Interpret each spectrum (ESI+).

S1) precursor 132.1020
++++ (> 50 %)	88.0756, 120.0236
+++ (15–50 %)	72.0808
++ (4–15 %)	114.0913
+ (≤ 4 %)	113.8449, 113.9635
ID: Ion formula probably C6H14NO2+. The call may need more than this one scan. Some main peaks are unassigned, so the spectrum may be mixed. tR 5.1 min.

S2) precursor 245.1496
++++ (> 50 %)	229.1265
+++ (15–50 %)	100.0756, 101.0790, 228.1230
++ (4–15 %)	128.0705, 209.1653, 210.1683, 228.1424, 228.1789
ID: Ion formula probably C11H21N2O4+. This scan alone may not settle the call. Some main peaks are unassigned, so the spectrum may be mixed. tR 7.0 min.

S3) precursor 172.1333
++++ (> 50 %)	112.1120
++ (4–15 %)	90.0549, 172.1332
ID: Ion C9H18NO2+, likely [M+H]+ of C9H17NO2; structure open. (p = 0.85). tR 7.8 min.
Peak assignments: 90.0549 = C3H8NO2+ (loss of C6H10); 112.1120 = C7H14N+ (loss of C2H4O2); 172.1332 = C9H18NO2+ precursor

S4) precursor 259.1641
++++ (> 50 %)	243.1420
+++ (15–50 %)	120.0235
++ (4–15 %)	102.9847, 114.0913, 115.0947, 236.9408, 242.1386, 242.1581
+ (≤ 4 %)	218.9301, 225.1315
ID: Ion formula probably C12H23N2O4+. This scan alone may not settle the call. Some main peaks are unassigned, so the spectrum may be mixed. tR 10.3 min.

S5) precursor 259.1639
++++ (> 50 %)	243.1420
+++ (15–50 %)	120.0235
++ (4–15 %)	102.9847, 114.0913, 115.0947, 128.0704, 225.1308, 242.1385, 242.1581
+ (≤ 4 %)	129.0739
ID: Ion formula probably C12H23N2O4+. This scan alone may not settle the call. Some main peaks are unassigned, so the spectrum may be mixed. tR 10.8 min.

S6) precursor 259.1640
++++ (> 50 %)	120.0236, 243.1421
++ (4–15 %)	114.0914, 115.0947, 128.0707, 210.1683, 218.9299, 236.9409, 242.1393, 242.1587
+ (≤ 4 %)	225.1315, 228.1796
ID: Ion formula probably C12H23N2O4+. This scan alone may not settle the call. Some main peaks are unassigned, so the spectrum may be mixed. tR 12.4 min.

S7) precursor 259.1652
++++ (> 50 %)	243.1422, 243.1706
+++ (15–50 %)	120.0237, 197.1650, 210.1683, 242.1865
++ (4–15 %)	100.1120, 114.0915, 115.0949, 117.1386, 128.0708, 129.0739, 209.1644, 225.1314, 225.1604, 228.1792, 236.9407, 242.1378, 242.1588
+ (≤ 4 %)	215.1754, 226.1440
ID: The ion is C12H23N2O4+. This scan alone may not settle the call. Some main peaks are unassigned, so the spectrum may be mixed. tR 12.9 min.

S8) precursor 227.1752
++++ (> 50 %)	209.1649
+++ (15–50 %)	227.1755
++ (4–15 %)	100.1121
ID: Ion C12H23N2O2+, likely [M+H]+ of C12H22N2O2; structure open. (p = 0.80). tR 13.3 min.
Peak assignments: 100.1121 = C6H14N+; 209.1649 = C12H21N2O+ (loss of H2O); 227.1755 = C12H23N2O2+ precursor
Ranked candidates for C12H22N2O2 [M+H]+: 1,8-diazacyclotetradecane-2,7-dione, O=C1CCCCC(=O)NCCCCCCN1 0.23; something else 0.77

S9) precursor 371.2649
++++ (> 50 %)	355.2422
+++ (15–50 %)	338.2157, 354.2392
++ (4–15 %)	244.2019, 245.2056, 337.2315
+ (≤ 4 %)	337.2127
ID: Ion C18H35N4O4+, likely [M+H]+ of C18H34N4O4; structure open. Some main peaks are unassigned, so the spectrum may be mixed. tR 14.4 min.

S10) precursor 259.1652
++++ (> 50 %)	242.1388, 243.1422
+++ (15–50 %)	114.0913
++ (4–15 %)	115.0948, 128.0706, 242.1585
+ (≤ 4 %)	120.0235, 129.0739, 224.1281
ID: The ion is C12H23N2O4+. This scan alone may not settle the call. Some main peaks are unassigned, so the spectrum may be mixed. tR 14.6 min.

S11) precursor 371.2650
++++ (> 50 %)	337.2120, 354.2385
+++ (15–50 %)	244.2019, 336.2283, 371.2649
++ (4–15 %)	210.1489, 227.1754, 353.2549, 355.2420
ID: [M+H]+ of C18H34N4O4; a weak lead is N'-[6-[(6-amino-6-oxohexanoyl)amino]hexyl]hexanediamide, NC(=O)CCCCC(=O)NCCCCCCNC(=O)CCCCC(N)=O or something close to it. (p = 0.50). tR 15.0 min.
Peak assignments: 210.1489 = C12H20NO2+; 227.1754 = C12H23N2O2+; 244.2019 = C12H26N3O2+; 336.2283 = C18H30N3O3+ (loss of H2O + NH3); 353.2549 = C18H33N4O3+ (loss of H2O); 354.2385 = C18H32N3O4+ (loss of NH3); 371.2649 = C18H35N4O4+ precursor
Ranked candidates for C18H34N4O4 [M+H]+: N'-[6-[(6-amino-6-oxohexanoyl)amino]hexyl]hexanediamide, NC(=O)CCCCC(=O)NCCCCCCNC(=O)CCCCC(N)=O 0.23; something else 0.77

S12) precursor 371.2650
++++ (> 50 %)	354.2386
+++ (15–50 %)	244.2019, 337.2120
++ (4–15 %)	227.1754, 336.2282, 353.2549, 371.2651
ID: [M+H]+ of C18H34N4O4; a weak lead is N'-[6-[(6-amino-6-oxohexanoyl)amino]hexyl]hexanediamide, NC(=O)CCCCC(=O)NCCCCCCNC(=O)CCCCC(N)=O or something close to it. (p = 0.50). tR 15.6 min.
Peak assignments: 227.1754 = C12H23N2O2+; 244.2019 = C12H26N3O2+; 336.2282 = C18H30N3O3+ (loss of H2O + NH3); 353.2549 = C18H33N4O3+ (loss of H2O); 354.2386 = C18H32N3O4+ (loss of NH3); 371.2651 = C18H35N4O4+ precursor
Ranked candidates for C18H34N4O4 [M+H]+: N'-[6-[(6-amino-6-oxohexanoyl)amino]hexyl]hexanediamide, NC(=O)CCCCC(=O)NCCCCCCNC(=O)CCCCC(N)=O 0.23; something else 0.77

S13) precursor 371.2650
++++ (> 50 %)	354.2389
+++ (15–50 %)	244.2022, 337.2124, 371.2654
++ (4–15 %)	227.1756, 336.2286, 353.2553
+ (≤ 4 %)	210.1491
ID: [M+H]+ of C18H34N4O4; a weak lead is N'-[6-[(6-amino-6-oxohexanoyl)amino]hexyl]hexanediamide, NC(=O)CCCCC(=O)NCCCCCCNC(=O)CCCCC(N)=O or something close to it. (p = 0.50). tR 16.1 min.
Peak assignments: 227.1756 = C12H23N2O2+; 244.2022 = C12H26N3O2+; 336.2286 = C18H30N3O3+ (loss of H2O + NH3); 353.2553 = C18H33N4O3+ (loss of H2O); 354.2389 = C18H32N3O4+ (loss of NH3); 371.2654 = C18H35N4O4+ precursor
Ranked candidates for C18H34N4O4 [M+H]+: N'-[6-[(6-amino-6-oxohexanoyl)amino]hexyl]hexanediamide, NC(=O)CCCCC(=O)NCCCCCCNC(=O)CCCCC(N)=O 0.23; something else 0.77

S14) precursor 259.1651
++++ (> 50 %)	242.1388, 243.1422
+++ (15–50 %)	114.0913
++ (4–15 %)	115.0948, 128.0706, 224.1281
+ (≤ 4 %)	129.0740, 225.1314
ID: Ion C12H23N2O4+, likely [M+H]+ of C12H22N2O4; structure open. This scan alone may not settle the call. (p = 0.84). tR 16.3 min.
Peak assignments: 114.0913 = C6H12NO+; 128.0706 = C6H10NO2+; 224.1281 = C12H18NO3+ (loss of H2O + NH3); 242.1388 = C12H20NO4+ (loss of NH3)

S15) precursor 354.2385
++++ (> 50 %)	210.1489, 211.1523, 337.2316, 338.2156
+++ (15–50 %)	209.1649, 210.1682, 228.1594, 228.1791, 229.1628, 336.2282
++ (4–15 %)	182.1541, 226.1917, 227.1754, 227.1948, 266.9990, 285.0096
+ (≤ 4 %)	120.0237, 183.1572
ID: Ion C18H32N3O4+, likely [M+H]+ of C18H31N3O4; structure open. tR 17.2 min.

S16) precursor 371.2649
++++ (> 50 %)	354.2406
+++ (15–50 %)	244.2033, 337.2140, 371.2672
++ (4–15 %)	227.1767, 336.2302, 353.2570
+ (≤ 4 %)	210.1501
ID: [M+H]+ of C18H34N4O4; a weak lead is N'-[6-[(6-amino-6-oxohexanoyl)amino]hexyl]hexanediamide, NC(=O)CCCCC(=O)NCCCCCCNC(=O)CCCCC(N)=O or something close to it. (p = 0.50). tR 17.3 min.
Peak assignments: 227.1767 = C12H23N2O2+; 336.2302 = C18H30N3O3+ (loss of H2O + NH3); 353.2570 = C18H33N4O3+ (loss of H2O); 354.2406 = C18H32N3O4+ (loss of NH3); 371.2672 = C18H35N4O4+ precursor
Ranked candidates for C18H34N4O4 [M+H]+: N'-[6-[(6-amino-6-oxohexanoyl)amino]hexyl]hexanediamide, NC(=O)CCCCC(=O)NCCCCCCNC(=O)CCCCC(N)=O 0.23; something else 0.77

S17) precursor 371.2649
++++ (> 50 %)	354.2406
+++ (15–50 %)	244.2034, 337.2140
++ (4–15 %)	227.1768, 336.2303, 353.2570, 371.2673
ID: [M+H]+ of C18H34N4O4; a weak lead is N'-[6-[(6-amino-6-oxohexanoyl)amino]hexyl]hexanediamide, NC(=O)CCCCC(=O)NCCCCCCNC(=O)CCCCC(N)=O or something close to it. (p = 0.50). tR 17.8 min.
Peak assignments: 227.1768 = C12H23N2O2+; 336.2303 = C18H30N3O3+ (loss of H2O + NH3); 353.2570 = C18H33N4O3+ (loss of H2O); 354.2406 = C18H32N3O4+ (loss of NH3); 371.2673 = C18H35N4O4+ precursor
Ranked candidates for C18H34N4O4 [M+H]+: N'-[6-[(6-amino-6-oxohexanoyl)amino]hexyl]hexanediamide, NC(=O)CCCCC(=O)NCCCCCCNC(=O)CCCCC(N)=O 0.23; something else 0.77

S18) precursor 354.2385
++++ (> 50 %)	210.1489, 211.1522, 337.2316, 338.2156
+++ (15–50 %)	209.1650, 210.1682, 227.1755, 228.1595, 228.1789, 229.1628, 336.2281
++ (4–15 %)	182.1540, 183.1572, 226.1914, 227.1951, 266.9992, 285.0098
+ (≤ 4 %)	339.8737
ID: Ion C18H32N3O4+, likely [M+H]+ of C18H31N3O4; structure open. tR 18.3 min.

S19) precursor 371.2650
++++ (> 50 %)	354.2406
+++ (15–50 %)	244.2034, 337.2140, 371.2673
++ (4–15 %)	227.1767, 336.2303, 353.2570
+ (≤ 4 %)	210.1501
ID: [M+H]+ of C18H34N4O4; a weak lead is N'-[6-[(6-amino-6-oxohexanoyl)amino]hexyl]hexanediamide, NC(=O)CCCCC(=O)NCCCCCCNC(=O)CCCCC(N)=O or something close to it. (p = 0.50). tR 18.4 min.
Peak assignments: 227.1767 = C12H23N2O2+; 336.2303 = C18H30N3O3+ (loss of H2O + NH3); 353.2570 = C18H33N4O3+ (loss of H2O); 354.2406 = C18H32N3O4+ (loss of NH3); 371.2673 = C18H35N4O4+ precursor
Ranked candidates for C18H34N4O4 [M+H]+: N'-[6-[(6-amino-6-oxohexanoyl)amino]hexyl]hexanediamide, NC(=O)CCCCC(=O)NCCCCCCNC(=O)CCCCC(N)=O 0.23; something else 0.77

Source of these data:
Source given for the study: environmental samples
Acquired on: LTQ Orbitrap Velos Pro
Run details: time: day 0; setting: East Elk stream; health: hydraulic fracturing unimpacted; treatment: DBNPA biocide; material: stream water; microcosm type: abiotic
Data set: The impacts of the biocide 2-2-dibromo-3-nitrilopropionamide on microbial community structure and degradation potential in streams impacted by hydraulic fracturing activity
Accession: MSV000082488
